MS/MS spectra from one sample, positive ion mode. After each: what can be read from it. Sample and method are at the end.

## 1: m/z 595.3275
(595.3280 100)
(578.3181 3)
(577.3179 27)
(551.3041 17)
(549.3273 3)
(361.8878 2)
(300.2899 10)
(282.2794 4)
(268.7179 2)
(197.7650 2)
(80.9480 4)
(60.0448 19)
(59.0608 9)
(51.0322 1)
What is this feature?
Ion formula probably C36H43N4O4+. RT = 312 s.
Candidates for C36H42N4O4 [M+H]+, with the chance of each: CCCC1=C(C)c2cc3nc(c(C)c4[nH]c(c5c6[nH]c(cc1n2)c(CC)c6C(O)=C5)C(CCC(=O)O)C4C)C(C)=C3C(C)O, p=11%; CCCC1=C(C)c2cc3[nH]c(c(C)c4nc(c5c6[nH]c(cc1n2)c(CC)c6C(O)=C5)C(CCC(=O)O)C4C)c(C)c3C(C)O, p=8%; CCc1c2c3[nH]c1cc1nc(cc4nc(cc5[nH]c(c3C=C2O)C(CCC(=O)O)C5C)C(C)=C4C(C)O)C(C)=C1CC(C)C, p=8%; something else, p=73%
Peak assignments: 59.0608 C2H7N2+; 60.0448 C2H6NO+; 551.3041 C34H39N4O3+ loss of C2H4O; 577.3179 C36H41N4O3+ loss of H2O; 595.3280 C36H43N4O4+ precursor

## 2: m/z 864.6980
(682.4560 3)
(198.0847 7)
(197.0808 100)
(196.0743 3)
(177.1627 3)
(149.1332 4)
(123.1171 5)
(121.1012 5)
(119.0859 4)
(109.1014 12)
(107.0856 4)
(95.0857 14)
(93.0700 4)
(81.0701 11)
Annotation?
Fragments with one fitting formula: 109.1014 C8H13+, 95.0857 C7H11+, 81.0701 C6H9+. No formula scored well. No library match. RT = 483 s

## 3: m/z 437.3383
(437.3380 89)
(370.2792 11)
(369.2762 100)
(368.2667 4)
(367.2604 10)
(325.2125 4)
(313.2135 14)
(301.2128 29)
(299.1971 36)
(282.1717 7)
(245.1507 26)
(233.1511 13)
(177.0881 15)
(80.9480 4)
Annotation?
Precursor loses C5H8 to 369.2762. Candidate ion formulas, none certain: C25H45N2O4+ 0.11. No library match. RT = 263 s

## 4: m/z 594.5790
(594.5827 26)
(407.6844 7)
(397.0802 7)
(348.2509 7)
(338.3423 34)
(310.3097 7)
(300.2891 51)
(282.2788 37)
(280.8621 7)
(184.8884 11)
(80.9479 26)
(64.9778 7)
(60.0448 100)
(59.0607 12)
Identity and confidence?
Candidate ion formulas, none certain: C38H76NO3+ 0.64. If right, neutral C38H75NO3, [M+H]+. If C38H76NO3+: main product ions: 338.3423 C22H44NO+, 310.3097 C20H40NO+, 300.2891 C18H38NO2+, 282.2788 C18H36NO+, 60.0448 C2H6NO+. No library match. RT = 336 s

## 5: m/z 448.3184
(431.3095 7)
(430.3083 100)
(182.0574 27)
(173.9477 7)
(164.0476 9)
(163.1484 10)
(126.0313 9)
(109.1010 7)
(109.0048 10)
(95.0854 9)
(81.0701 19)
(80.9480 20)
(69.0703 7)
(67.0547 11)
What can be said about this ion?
Likely formula C23H46NO5P ([M+H]+, ion C23H47NO5P+). RT = 252 s.
Peak assignments: 67.0547 C5H7+; 69.0703 C5H9+; 81.0701 C6H9+; 95.0854 C7H11+; 109.0048 C2H6O3P+; 109.1010 C8H13+; 126.0313 C2H9NO3P+; 163.1484 C12H19+; 164.0476 C5H11NO3P+; 182.0574 C5H13NO4P+; 430.3083 C23H45NO4P+ loss of H2O

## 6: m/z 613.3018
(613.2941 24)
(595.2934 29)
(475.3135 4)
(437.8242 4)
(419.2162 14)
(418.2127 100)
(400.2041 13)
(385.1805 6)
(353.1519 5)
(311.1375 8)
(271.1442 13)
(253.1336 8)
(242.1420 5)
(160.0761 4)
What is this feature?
Likely formula C35H40N4O6 ([M+H]+, ion C35H41N4O6+). RT = 261 s.
Peak assignments: 160.0761 C10H10NO+; 253.1336 C16H17N2O+; 271.1442 C16H19N2O2+; 311.1375 C18H19N2O3+; 385.1805 C26H25O3+; 418.2127 C25H28N3O3+; 595.2934 C35H39N4O5+ loss of H2O

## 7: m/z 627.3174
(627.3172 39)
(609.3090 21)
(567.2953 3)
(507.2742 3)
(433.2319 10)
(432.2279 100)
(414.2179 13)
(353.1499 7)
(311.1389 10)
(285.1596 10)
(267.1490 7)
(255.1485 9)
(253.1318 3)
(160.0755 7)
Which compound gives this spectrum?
Ion formula probably C36H43N4O6+. RT = 272 s.
Peak assignments: 160.0755 C10H10NO+; 255.1485 C16H19N2O+; 267.1490 C17H19N2O+; 285.1596 C17H21N2O2+; 311.1389 C18H19N2O3+; 353.1499 C20H21N2O4+; 414.2179 C26H28N3O2+; 432.2279 C26H30N3O3+; 609.3090 C36H41N4O5+ loss of H2O; 627.3172 C36H43N4O6+ precursor

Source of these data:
Source given for the study: environmental samples
MS platform: Q Exactive
Preparation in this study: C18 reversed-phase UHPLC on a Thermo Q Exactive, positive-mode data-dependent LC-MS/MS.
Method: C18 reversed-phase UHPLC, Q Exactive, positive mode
Project: EMP 500 Metabolomics
